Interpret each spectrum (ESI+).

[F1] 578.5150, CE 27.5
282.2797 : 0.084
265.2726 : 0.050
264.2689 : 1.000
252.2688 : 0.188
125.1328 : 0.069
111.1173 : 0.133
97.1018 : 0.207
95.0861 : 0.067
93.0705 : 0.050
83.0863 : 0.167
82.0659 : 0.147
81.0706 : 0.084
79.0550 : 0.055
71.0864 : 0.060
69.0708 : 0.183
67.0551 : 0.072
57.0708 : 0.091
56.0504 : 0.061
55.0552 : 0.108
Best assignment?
A weak lead: Cer 36:3;O3, C36H67NO4, [M+H]+. Estimated probability 0.84.
Peak assignments: 55.0552: C4H7+; 56.0504: C3H6N+; 57.0708: C4H9+; 67.0551: C5H7+; 69.0708: C5H9+; 71.0864: C5H11+; 79.0550: C6H7+; 81.0706: C6H9+; 82.0659: C5H8N+; 83.0863: C6H11+; 93.0705: C7H9+; 95.0861: C7H11+; 97.1018: C7H13+; 111.1173: C8H15+; 125.1328: C9H17+; 252.2688: C17H34N+; 264.2689: C18H34N+; 282.2797: C18H36NO+

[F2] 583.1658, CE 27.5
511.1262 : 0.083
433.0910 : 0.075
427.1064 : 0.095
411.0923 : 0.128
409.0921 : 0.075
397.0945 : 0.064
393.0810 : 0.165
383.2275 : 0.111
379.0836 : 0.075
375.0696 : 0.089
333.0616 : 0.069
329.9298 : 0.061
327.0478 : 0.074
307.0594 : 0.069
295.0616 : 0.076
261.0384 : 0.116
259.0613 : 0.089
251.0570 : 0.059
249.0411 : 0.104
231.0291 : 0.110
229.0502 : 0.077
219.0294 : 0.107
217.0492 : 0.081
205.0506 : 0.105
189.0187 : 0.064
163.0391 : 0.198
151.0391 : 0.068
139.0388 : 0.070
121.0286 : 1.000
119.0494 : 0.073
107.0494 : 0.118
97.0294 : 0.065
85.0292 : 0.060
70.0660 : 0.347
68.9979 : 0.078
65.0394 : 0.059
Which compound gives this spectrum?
By mass alone: 139.0388 C7H7O3+, 107.0494 C7H7O+. Formula: undetermined. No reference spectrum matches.

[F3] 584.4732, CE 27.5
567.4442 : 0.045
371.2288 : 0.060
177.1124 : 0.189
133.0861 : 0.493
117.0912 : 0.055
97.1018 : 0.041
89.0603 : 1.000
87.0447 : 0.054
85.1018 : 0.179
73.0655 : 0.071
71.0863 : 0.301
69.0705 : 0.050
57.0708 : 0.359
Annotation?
Tentatively CCCCCCCCCCCCCCOCCOCCOCCOCCOCCOCCOCCOCCO or a related isomer (C30H62O9, [M+NH4]+). Likely class: Organooxygen compounds. Estimated probability 0.59.
Peak assignments: 57.0708: C4H9+; 69.0705: C5H9+; 71.0863: C5H11+; 73.0655: C4H9O+; 85.1018: C6H13+; 87.0447: C4H7O2+; 89.0603: C4H9O2+; 97.1018: C7H13+; 117.0912: C6H13O2+; 133.0861: C6H13O3+; 177.1124: C8H17O4+; 371.2288: C16H35O9+
Ranked candidates for C30H62O9 [M+NH4]+: CCCCCCCCCCCCCCOCCOCCOCCOCCOCCOCCOCCOCCO: 0.59; other: 0.41

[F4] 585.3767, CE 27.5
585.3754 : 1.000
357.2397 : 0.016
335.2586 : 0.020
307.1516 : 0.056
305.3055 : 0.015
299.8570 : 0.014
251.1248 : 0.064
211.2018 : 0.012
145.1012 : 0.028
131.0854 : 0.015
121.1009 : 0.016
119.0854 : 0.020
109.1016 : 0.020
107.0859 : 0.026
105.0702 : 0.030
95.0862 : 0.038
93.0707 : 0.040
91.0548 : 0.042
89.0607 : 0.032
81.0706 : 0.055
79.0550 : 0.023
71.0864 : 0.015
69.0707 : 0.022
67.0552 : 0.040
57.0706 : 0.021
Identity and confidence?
Likely formula C33H54O7 ([M+Na]+, ion C33H54NaO7+). Estimated probability 0.91.
Peak assignments: 57.0706: C4H9+; 67.0552: C5H7+; 69.0707: C5H9+; 71.0864: C5H11+; 79.0550: C6H7+; 81.0706: C6H9+; 91.0548: C7H7+; 93.0707: C7H9+; 95.0862: C7H11+; 105.0702: C8H9+; 107.0859: C8H11+; 109.1016: C8H13+; 119.0854: C9H11+; 121.1009: C9H13+; 131.0854: C10H11+; 145.1012: C11H13+; 307.1516: C15H24NaO5+; 335.2586: C21H35O3+; 357.2397: C21H34NaO3+; 585.3754: C33H54NaO7+ precursor

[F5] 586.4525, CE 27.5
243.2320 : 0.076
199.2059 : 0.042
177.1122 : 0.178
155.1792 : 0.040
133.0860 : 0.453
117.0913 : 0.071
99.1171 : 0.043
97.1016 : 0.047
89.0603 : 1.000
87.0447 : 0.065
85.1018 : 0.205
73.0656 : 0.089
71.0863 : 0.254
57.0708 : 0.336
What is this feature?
Tentatively CCCCCCCCCCCOCCOCCOCCOCCOCCOCCOCCOCCOCCO or a related isomer (C29H60O10, [M+NH4]+). Likely class: Organooxygen compounds. Estimated probability 0.62.
Peak assignments: 57.0708: C4H9+; 71.0863: C5H11+; 73.0656: C4H9O+; 85.1018: C6H13+; 87.0447: C4H7O2+; 89.0603: C4H9O2+; 97.1016: C7H13+; 99.1171: C7H15+; 117.0913: C6H13O2+; 133.0860: C6H13O3+; 155.1792: C11H23+; 177.1122: C8H17O4+; 199.2059: C13H27O+; 243.2320: C15H31O2+
Ranked candidates for C29H60O10 [M+NH4]+: CCCCCCCCCCCOCCOCCOCCOCCOCCOCCOCCOCCOCCO: 0.62; other: 0.38

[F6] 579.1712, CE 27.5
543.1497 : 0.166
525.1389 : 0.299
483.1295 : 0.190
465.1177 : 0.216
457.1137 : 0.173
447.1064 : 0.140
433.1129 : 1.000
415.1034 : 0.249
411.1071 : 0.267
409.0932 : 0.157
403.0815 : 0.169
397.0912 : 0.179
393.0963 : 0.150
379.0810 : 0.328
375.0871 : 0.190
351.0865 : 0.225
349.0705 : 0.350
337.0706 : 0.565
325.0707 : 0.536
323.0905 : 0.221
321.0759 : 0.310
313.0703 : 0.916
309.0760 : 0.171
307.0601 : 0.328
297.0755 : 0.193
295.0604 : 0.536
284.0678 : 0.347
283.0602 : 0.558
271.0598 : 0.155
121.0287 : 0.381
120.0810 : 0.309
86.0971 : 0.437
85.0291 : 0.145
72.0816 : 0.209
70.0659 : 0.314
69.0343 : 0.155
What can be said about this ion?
Neutral losses: C6H10O4 to 433.1129. By mass alone: 120.0810 C8H10N+, 86.0971 C5H12N+, 85.0291 C4H5O2+. Possible markers: 120.0810 (phenylalanine immonium), 86.0971 (leucine or isoleucine immonium). Formula: undetermined. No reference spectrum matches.

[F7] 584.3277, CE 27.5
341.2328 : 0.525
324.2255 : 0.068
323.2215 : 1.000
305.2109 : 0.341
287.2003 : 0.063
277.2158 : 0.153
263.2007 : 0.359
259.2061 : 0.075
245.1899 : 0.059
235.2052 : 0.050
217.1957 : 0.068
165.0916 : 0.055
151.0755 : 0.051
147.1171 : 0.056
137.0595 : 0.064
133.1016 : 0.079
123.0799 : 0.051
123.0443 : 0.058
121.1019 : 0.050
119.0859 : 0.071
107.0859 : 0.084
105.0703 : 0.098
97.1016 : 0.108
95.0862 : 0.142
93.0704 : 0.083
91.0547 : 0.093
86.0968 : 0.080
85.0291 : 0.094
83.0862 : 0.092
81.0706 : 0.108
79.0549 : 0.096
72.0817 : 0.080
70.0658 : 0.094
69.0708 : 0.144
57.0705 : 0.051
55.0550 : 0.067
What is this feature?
By mass alone: 165.0916 C10H13O2+, 147.1171 C11H15+, 133.1016 C10H13+, 123.0443 C7H7O2+, 119.0859 C9H11+, 107.0859 C8H11+, 105.0703 C8H9+, 97.1016 C7H13+, 95.0862 C7H11+, 93.0704 C7H9+, 91.0547 C7H7+, 86.0968 C5H12N+, 85.0291 C4H5O2+, 83.0862 C6H11+, 79.0549 C6H7+, 57.0705 C4H9+. Formula: undetermined. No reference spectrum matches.

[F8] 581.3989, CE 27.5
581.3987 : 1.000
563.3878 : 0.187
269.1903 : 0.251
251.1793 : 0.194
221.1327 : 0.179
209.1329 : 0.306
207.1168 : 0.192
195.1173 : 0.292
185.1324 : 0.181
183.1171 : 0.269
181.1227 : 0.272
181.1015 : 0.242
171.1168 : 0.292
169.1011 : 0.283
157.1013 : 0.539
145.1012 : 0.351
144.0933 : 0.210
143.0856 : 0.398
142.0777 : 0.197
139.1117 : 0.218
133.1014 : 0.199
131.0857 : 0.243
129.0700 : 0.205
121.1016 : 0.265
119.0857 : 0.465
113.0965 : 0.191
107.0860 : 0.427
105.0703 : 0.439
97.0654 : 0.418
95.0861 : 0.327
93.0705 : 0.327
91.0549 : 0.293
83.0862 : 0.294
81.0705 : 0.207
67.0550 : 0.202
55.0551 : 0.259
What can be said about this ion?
Tentative composition C40H53O3+. The call may need more than this one scan. Estimated probability 0.70.
Peak assignments: 55.0551: C4H7+; 67.0550: C5H7+; 81.0705: C6H9+; 83.0862: C6H11+; 91.0549: C7H7+; 93.0705: C7H9+; 95.0861: C7H11+; 97.0654: C6H9O+; 105.0703: C8H9+; 107.0860: C8H11+; 113.0965: C7H13O+; 119.0857: C9H11+; 121.1016: C9H13+; 129.0700: C10H9+; 131.0857: C10H11+; 133.1014: C10H13+; 139.1117: C9H15O+; 142.0777: C11H10+•; 143.0856: C11H11+; 144.0933: C11H12+•; 145.1012: C11H13+; 157.1013: C12H13+; 169.1011: C13H13+; 171.1168: C13H15+; 181.1015: C14H13+; 181.1227: C11H17O2+; 183.1171: C14H15+; 185.1324: C14H17+; 195.1173: C15H15+; 207.1168: C16H15+; 209.1329: C16H17+; 221.1327: C17H17+; 251.1793: C19H23+; 269.1903: C19H25O+; 581.3987: C40H53O3+ precursor

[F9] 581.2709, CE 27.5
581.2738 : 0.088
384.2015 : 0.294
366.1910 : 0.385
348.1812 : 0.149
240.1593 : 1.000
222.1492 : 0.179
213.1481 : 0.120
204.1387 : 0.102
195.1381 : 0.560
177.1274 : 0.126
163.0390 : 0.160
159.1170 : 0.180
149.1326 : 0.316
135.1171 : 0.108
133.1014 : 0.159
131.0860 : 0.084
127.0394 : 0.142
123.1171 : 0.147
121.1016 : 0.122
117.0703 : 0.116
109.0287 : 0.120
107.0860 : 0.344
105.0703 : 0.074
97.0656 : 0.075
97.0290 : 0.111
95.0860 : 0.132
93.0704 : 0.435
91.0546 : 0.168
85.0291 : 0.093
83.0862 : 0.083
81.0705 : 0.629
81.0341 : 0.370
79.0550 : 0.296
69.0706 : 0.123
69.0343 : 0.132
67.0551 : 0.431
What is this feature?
By mass alone: 159.1170 C12H15+, 149.1326 C11H17+, 135.1171 C10H15+, 133.1014 C10H13+, 131.0860 C10H11+, 127.0394 C6H7O3+, 123.1171 C9H15+, 121.1016 C9H13+, 117.0703 C9H9+, 109.0287 C6H5O2+, 107.0860 C8H11+, 105.0703 C8H9+, 97.0290 C5H5O2+, 95.0860 C7H11+, 93.0704 C7H9+, 91.0546 C7H7+, 85.0291 C4H5O2+, 83.0862 C6H11+, 81.0705 C6H9+, 81.0341 C5H5O+. Possible markers: 91.0546 (benzyl or tropylium). Candidate ion formulas, none certain: C28H41N2O11+ (86% of fragment height). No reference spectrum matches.

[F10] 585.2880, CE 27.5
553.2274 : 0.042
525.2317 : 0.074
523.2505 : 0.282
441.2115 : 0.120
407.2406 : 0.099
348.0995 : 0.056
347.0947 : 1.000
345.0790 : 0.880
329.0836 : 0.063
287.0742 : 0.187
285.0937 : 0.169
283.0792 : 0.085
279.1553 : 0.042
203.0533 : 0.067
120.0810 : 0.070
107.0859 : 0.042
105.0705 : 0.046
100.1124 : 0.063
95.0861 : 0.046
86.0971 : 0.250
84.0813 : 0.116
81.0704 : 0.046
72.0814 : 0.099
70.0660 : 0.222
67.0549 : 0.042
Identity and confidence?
By mass alone: 120.0810 C8H10N+, 100.1124 C6H14N+, 86.0971 C5H12N+, 84.0813 C5H10N+, 72.0814 C4H10N+. Possible markers: 86.0971 (leucine or isoleucine immonium). Formula: undetermined. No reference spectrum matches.

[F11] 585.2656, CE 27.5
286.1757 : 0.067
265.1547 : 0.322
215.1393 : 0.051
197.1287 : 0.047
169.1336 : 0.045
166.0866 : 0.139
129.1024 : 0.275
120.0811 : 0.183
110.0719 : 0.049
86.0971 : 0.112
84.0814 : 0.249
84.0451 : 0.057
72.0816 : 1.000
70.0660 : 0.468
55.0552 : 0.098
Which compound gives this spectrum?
By mass alone: 166.0866 C9H12NO2+, 129.1024 C6H13N2O+, 120.0811 C8H10N+, 86.0971 C5H12N+, 84.0814 C5H10N+, 84.0451 C4H6NO+. Possible markers: 120.0811 (phenylalanine immonium), 84.0814 (lysine or pipecolate immonium). Formula: undetermined. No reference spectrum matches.

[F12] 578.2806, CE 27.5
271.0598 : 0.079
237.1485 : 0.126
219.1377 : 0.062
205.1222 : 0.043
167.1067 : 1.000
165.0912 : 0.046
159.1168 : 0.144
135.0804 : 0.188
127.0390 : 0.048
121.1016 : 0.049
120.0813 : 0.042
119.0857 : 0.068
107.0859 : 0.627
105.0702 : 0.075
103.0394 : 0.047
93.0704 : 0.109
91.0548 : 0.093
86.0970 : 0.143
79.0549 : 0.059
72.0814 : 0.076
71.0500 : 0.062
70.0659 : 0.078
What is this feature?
Tentative composition C26H44NO13+. Estimated probability 0.79.
Peak assignments: 71.0500: C4H7O+; 79.0549: C6H7+; 91.0548: C7H7+; 93.0704: C7H9+; 103.0394: C4H7O3+; 105.0702: C8H9+; 107.0859: C8H11+; 119.0857: C9H11+; 121.1016: C9H13+; 127.0390: C6H7O3+; 135.0804: C9H11O+; 159.1168: C12H15+; 165.0912: C10H13O2+; 167.1067: C10H15O2+; 205.1222: C13H17O2+; 219.1377: C14H19O2+; 237.1485: C14H21O3+; 271.0598: C15H11O5+

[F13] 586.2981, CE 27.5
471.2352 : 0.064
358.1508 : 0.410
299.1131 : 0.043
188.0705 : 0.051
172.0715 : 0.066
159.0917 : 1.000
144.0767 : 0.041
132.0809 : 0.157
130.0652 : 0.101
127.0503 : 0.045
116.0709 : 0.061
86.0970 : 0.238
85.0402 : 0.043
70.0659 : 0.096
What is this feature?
Likely formula C28H39N7O7 ([M+H]+, ion C28H40N7O7+). Estimated probability 0.73.
Peak assignments: 70.0659: C4H8N+; 85.0402: C3H5N2O+; 86.0970: C5H12N+; 116.0709: C5H10NO2+; 127.0503: C5H7N2O2+; 130.0652: C9H8N+; 132.0809: C9H10N+; 144.0767: C5H10N3O2+; 159.0917: C10H11N2+; 172.0715: C6H10N3O3+; 188.0705: C11H10NO2+; 299.1131: C14H19O7+; 358.1508: C17H20N5O4+; 471.2352: C23H31N6O5+

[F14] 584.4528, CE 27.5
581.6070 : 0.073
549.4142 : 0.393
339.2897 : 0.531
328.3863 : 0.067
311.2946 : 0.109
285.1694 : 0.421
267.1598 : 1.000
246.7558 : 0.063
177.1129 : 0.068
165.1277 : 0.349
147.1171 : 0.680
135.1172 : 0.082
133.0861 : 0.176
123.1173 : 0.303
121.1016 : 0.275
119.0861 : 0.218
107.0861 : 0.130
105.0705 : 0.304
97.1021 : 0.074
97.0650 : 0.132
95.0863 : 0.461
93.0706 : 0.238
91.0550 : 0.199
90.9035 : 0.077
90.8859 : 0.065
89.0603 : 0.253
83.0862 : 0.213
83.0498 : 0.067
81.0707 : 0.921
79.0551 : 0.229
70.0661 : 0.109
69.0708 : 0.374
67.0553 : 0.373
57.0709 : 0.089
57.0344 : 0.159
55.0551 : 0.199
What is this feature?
Tentative composition C33H62NO7+. Estimated probability 0.64.
Peak assignments: 55.0551: C4H7+; 57.0344: C3H5O+; 57.0709: C4H9+; 67.0553: C5H7+; 69.0708: C5H9+; 70.0661: C4H8N+; 79.0551: C6H7+; 81.0707: C6H9+; 83.0498: C5H7O+; 83.0862: C6H11+; 91.0550: C7H7+; 93.0706: C7H9+; 95.0863: C7H11+; 97.0650: C6H9O+; 97.1021: C7H13+; 105.0705: C8H9+; 107.0861: C8H11+; 119.0861: C9H11+; 121.1016: C9H13+; 123.1173: C9H15+; 135.1172: C10H15+; 147.1171: C11H15+; 165.1277: C11H17O+; 267.1598: C15H23O4+; 285.1694: C15H25O5+; 311.2946: C20H39O2+; 339.2897: C21H39O3+

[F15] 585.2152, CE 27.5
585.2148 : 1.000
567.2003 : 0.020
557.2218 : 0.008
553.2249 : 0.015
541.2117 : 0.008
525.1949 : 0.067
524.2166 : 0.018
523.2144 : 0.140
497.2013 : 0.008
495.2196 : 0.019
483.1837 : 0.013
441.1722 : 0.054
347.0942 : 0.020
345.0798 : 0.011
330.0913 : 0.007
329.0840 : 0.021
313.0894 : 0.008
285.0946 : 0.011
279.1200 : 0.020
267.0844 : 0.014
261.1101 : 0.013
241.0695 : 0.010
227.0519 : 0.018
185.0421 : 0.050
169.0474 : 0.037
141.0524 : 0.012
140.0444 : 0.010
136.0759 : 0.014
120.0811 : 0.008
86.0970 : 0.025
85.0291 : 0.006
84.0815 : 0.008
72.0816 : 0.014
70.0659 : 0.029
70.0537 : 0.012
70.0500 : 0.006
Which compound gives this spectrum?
Neutral losses: C2H4O2 to 525.1949. By mass alone: 136.0759 C8H10NO+, 120.0811 C8H10N+, 86.0970 C5H12N+, 84.0815 C5H10N+. Possible markers: 86.0970 (leucine or isoleucine immonium). Formula: undetermined. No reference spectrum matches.

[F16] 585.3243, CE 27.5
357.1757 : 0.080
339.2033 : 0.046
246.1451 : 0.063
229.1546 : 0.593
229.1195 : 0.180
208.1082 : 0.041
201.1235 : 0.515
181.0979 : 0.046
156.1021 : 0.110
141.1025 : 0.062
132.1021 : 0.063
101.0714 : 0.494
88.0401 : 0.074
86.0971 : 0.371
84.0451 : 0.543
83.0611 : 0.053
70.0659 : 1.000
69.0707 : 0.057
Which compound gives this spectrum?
Tentative composition C26H45N6O9+. Estimated probability 0.61.
Peak assignments: 69.0707: C5H9+; 70.0659: C4H8N+; 83.0611: C4H7N2+; 84.0451: C4H6NO+; 86.0971: C5H12N+; 88.0401: C3H6NO2+; 101.0714: C4H9N2O+; 132.1021: C6H14NO2+; 141.1025: C7H13N2O+; 156.1021: C8H14NO2+; 181.0979: C9H13N2O2+; 201.1235: C9H17N2O3+; 208.1082: C10H14N3O2+; 229.1546: C11H21N2O3+; 246.1451: C10H20N3O4+; 339.2033: C16H27N4O4+
